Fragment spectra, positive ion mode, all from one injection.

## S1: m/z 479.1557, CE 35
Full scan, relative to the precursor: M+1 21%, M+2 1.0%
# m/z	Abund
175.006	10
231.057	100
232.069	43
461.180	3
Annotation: No formula scored well. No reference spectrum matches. RT 3367 s.

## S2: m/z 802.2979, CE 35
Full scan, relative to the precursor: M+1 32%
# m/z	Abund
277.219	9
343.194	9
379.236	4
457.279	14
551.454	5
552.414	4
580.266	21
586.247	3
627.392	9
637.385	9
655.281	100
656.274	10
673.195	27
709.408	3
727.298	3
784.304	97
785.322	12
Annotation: Best ion formula, uncertain: C32H52NO22+. RT 3437 s.
Annotated peaks: m/z 673.195 C29H37O18+; m/z 655.281 C28H47O17+; m/z 457.279 C24H41O8+

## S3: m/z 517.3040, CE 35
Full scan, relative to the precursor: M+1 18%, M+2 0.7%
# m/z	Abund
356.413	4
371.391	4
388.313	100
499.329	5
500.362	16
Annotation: Candidate ion formulas, none certain: C24H45N4O6S+, score 0.16. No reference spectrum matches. RT 3302 s.

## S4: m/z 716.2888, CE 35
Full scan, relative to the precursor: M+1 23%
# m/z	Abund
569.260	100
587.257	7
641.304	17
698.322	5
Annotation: Candidate ion formulas, none certain: C29H51NO17P+, score 0.56. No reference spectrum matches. RT 3299 s.

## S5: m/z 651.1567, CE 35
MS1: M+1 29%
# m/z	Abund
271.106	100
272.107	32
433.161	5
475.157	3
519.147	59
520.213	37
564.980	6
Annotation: The ion is C29H31O17+. A better scan would help confirm this. Much of the strong signal is not assigned to this ion. RT 3199 s.

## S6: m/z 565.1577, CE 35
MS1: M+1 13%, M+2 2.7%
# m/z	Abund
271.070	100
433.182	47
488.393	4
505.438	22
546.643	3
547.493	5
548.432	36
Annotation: The ion is C26H29O14+. A better scan would help confirm this. Much of the strong signal is not assigned to this ion. RT 3235 s.

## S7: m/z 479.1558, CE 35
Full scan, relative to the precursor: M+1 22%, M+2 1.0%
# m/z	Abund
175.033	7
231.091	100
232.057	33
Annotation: No formula scored well. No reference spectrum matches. RT 3364 s.

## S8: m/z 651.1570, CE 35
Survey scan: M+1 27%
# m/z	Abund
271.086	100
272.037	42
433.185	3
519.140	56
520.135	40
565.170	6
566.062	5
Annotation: The ion is C29H31O17+. A better scan would help confirm this. Much of the strong signal is not assigned to this ion. RT 3311 s.

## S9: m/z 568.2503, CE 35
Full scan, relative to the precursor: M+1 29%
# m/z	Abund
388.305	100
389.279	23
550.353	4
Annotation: Candidate ion formulas, none certain: C24H43NO12P+, score 0.12. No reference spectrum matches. RT 3295 s.

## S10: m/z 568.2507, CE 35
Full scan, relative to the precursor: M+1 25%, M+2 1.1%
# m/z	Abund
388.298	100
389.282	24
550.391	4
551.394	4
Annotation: Candidate ion formulas, none certain: C24H43NO12P+, score 0.47; C29H39NNaO9+, score 0.13. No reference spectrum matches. RT 3300 s.

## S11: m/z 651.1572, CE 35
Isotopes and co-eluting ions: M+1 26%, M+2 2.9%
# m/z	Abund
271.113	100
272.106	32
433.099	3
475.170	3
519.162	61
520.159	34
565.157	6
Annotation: The ion is C29H31O17+. A better scan would help confirm this. RT 3198 s.
Annotated peaks: m/z 565.157 C26H29O14+ (loss of C3H2O3); m/z 520.159 C25H28O12+•; m/z 271.113 C20H15O+

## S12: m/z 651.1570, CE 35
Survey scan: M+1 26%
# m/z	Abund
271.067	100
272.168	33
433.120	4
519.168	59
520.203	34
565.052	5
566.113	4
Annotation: The ion is C29H31O17+. A better scan would help confirm this. Much of the strong signal is not assigned to this ion. RT 3308 s.

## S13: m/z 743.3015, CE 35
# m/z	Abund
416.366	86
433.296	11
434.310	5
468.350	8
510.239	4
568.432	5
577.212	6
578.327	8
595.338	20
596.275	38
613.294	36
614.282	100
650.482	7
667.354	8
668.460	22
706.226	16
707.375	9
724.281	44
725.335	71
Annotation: Best ion formula, uncertain: C37H48N6NaO5S2+. RT 3324 s.

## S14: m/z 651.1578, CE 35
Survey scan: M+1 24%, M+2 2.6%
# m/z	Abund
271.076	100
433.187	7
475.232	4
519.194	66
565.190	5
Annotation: The ion is C29H31O17+. A better scan would help confirm this. RT 3207 s.
Annotated peaks: m/z 271.076 C19H11O2+

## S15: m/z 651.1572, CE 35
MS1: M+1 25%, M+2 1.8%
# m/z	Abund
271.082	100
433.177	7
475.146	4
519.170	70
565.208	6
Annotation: Candidate ion formulas, none certain: C24H38NaO15P2+, score 0.52; C21H37N2O17P2+, score 0.28. The first would be C24H38O15P2 as [M+Na]+. Under C24H38NaO15P2+: main product ions: 433.177 C23H30O6P+, 271.082 C12H15O7+. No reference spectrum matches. RT 3374 s.

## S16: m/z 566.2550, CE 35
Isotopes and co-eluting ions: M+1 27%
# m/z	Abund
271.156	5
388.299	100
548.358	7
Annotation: Candidate ion formulas, none certain: C26H45ClNO8S+, score 0.14. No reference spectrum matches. RT 3272 s.

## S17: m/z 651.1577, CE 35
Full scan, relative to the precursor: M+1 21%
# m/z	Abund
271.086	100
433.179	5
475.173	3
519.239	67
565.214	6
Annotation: The ion is C29H31O17+. A better scan would help confirm this. Much of the strong signal is not assigned to this ion. RT 3217 s.

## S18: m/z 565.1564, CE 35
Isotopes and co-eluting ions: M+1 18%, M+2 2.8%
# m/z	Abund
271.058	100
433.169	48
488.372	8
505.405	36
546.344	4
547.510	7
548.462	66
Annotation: The ion is C26H29O14+. A better scan would help confirm this. Much of the strong signal is not assigned to this ion. RT 3238 s.

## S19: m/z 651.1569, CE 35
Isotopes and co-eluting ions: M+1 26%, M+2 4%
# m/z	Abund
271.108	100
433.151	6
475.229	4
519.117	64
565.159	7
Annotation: The ion is C29H31O17+. A better scan would help confirm this. Much of the strong signal is not assigned to this ion. RT 3318 s.

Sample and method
Listed for the study as a whole: Petroselinum crispum, blank sample
Acquired on: LTQ-FT (Thermo Fisher Scientific)
Run details: cultivar: Paramount; tissue: root; organism: Petroselinum crispum; treatment: cultivation shelf grown, 34S labeled
Title: LC-MS analysis of parsley
